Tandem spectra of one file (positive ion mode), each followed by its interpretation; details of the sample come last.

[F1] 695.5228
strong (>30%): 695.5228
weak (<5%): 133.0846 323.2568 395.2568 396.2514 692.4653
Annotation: Ion formula probably C42H72NaO6+. This scan alone may not settle the call. Retention 9.4 min.
Fragment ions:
- 695.5228 C42H72NaO6+ precursor
- 396.2514 C22H36O6+•
- 395.2568 C24H36NaO3+
- 323.2568 C20H35O3+

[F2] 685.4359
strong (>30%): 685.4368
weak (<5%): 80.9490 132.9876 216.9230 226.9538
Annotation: Ion formula C42H63NaO4P+; adduct and structure open. This ion alone may not settle the call. Retention 10.8 min.

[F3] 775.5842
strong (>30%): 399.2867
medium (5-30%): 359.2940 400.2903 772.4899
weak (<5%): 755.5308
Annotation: Ion formula C48H80NaO6+; adduct and structure open. This scan alone may not settle the call. Retention 6.9 min.
Fragment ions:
- 399.2867 C24H40NaO3+
- 359.2940 C24H39O2+

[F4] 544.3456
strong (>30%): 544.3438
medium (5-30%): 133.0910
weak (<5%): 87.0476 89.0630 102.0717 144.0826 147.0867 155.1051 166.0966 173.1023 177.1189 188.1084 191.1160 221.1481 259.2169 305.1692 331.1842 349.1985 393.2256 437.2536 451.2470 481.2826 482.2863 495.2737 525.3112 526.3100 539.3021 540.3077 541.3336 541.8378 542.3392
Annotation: Small ions: 173.1023 C6H13N4O2+, 166.0966 C8H12N3O+. Formula: undetermined. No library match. Retention 6.2 min.

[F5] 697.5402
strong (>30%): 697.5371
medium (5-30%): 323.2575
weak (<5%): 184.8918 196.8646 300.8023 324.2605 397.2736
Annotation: C42H74NaO6+; most likely C42H74O6 as [M+Na]+. No structure assigned. Class: Steroids and steroid derivatives. This ion alone may not settle the call. Retention 9.6 min.
Fragment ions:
- 697.5371 C42H74NaO6+ precursor
- 323.2575 C20H35O3+

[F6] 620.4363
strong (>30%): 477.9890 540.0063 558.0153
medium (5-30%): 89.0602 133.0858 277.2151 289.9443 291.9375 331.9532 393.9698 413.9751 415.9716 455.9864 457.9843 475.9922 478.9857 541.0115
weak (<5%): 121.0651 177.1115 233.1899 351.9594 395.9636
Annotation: Ion formula C32H62NO10+; adduct and structure open. This scan alone may not settle the call. Some main peaks are unassigned, so the spectrum may be mixed. Retention 6.8 min.

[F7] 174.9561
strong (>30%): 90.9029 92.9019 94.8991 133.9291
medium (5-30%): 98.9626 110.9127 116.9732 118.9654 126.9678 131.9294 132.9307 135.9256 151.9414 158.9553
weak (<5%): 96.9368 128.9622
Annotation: Likely inorganic or metal-containing ion. Retention 12.2 min.

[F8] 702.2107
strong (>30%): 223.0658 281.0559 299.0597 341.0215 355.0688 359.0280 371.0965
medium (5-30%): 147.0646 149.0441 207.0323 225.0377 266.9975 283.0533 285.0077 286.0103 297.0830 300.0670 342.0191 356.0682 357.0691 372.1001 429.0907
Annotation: Likely siloxane background ion. Retention 9.3 min.

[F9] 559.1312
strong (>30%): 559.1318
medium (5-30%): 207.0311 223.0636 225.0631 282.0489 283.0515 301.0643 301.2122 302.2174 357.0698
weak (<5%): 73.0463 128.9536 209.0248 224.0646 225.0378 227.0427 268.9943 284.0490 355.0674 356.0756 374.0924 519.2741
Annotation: Likely siloxane background ion. This scan alone may not settle the call. Retention 8.2 min.

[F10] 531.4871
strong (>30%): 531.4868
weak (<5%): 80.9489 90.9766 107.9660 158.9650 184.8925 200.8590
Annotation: Ion formula C32H64N2NaO2+; adduct and structure open. This ion alone may not settle the call. Retention 10.5 min.

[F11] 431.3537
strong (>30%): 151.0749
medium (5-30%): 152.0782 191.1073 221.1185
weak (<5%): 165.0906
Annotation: C28H47O3+; most likely C28H46O3 as [M+H]+. No structure assigned. Retention 7.4 min.
Fragment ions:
- 165.0906 C10H13O2+
- 151.0749 C9H11O2+
Chance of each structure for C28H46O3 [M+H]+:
- Cc1c(O)cc2c(c1C)OC(C)(C(=O)CCC(C)CCCC(C)CCCC(C)C)CC2 (in silico) 0.08
- Cc1c(O)cc2c(c1C)OC(C)(CCCC(C)CCCC(C)CCCC(C)C)CC2=O 0.04
- none of these 0.88

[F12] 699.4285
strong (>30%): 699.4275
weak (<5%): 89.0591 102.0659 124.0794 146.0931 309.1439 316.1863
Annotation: Ion formula C35H64NaO12+; adduct and structure open. This ion alone may not settle the call. Retention 6.4 min.

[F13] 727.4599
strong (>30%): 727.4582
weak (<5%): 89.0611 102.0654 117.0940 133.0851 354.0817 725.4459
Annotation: Ion formula probably C37H68NaO12+. This ion alone may not settle the call. Retention 6.9 min.

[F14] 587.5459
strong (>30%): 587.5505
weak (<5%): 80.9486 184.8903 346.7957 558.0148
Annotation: Ion formula C36H72N2NaO2+; adduct and structure open. This ion alone may not settle the call. Retention 9.4 min.

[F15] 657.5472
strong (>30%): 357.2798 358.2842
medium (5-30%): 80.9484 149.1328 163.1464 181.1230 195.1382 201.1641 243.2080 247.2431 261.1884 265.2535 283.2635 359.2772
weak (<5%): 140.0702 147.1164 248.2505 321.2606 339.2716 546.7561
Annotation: C42H73O5+; most likely C42H72O5 as [M+H]+. No structure assigned. Retention 9.4 min.
Fragment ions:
- 359.2772 C20H39O5+
- 357.2798 C24H37O2+
- 283.2635 C18H35O2+
- 201.1641 C15H21+
- 195.1382 C12H19O2+
- 181.1230 C11H17O2+
- 149.1328 C11H17+
- 147.1164 C11H15+
Chance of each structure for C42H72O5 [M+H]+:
- CCCCCCCCC=CCCCCCCCC(=O)OC1CCC2(C)C(CCC3C2CC(O)C2(C)C(C(C)CCC(=O)O)CCC32)C1 0.30
- CCCCCCCCC=CCCCCCCCC(=O)OC1CCC2(C)C(C1)CC(O)C1C2CCC2(C)C(C(C)CCC(=O)O)CCC12 (in silico) 0.07
- none of these 0.63

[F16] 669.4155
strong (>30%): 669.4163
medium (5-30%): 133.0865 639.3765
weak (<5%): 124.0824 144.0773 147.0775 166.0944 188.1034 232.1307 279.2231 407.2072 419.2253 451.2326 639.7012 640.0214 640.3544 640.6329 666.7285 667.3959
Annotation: Ion formula probably C34H62NaO11+. This ion alone may not settle the call. Retention 6.8 min.

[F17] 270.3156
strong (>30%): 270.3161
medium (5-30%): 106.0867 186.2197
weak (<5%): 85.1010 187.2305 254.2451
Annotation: Ion formula C18H40N+; adduct and structure open. Retention 10.6 min.

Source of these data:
Source: Homo sapiens
Instrument: maXis
Preparation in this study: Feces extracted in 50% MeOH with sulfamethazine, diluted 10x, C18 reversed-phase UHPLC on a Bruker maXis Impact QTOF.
Sample metadata: extract: 50% methanol; treatment: with buffer; material: feces; method: C18 RP-UHPLC, Bruker maXis Impact; clinical group: HIV infection with opioid and methamphetamine addiction
Project: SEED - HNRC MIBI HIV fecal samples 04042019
